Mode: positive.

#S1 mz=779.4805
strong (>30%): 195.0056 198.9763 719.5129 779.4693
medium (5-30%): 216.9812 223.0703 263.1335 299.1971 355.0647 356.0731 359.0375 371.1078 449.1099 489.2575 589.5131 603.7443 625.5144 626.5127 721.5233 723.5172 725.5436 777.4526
Best ion formula, uncertain: C41H73NaO10P+. This scan alone may not settle the call. RT = 711 s

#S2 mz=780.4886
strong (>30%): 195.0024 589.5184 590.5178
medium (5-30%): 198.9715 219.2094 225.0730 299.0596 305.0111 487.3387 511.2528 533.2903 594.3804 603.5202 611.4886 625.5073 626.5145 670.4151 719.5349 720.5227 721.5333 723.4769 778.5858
Best ion formula, uncertain: C41H73NaO10P+. RT = 719 s

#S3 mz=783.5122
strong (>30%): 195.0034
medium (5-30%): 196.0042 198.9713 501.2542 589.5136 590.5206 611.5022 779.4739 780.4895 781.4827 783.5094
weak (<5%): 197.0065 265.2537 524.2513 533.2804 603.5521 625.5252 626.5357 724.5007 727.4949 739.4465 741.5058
Likely formula C41H77O10P ([M+Na]+, ion C41H77NaO10P+). Likely class: Glycerophospholipids. Confidence 0.94. RT = 723 s.
Assigned peaks: 195.0034 C3H9NaO6P+ | 589.5136 C36H70NaO4+ | 783.5094 C41H77NaO10P+ precursor

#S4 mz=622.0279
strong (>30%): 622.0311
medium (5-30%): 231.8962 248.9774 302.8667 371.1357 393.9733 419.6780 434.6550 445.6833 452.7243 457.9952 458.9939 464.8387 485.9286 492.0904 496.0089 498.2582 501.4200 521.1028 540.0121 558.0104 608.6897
Neutral losses: CH2O2 + H2O to 558.0104. No confident formula. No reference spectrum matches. RT = 744 s

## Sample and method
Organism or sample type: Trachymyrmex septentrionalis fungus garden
Instrument: maXis
Study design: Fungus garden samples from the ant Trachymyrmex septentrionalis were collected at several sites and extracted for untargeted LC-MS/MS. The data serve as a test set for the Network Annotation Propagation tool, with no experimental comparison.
Method: C18 reversed phase, ESI, maXis Q-TOF
Material: fungus garden
Extract: dichloromethane/methanol
Data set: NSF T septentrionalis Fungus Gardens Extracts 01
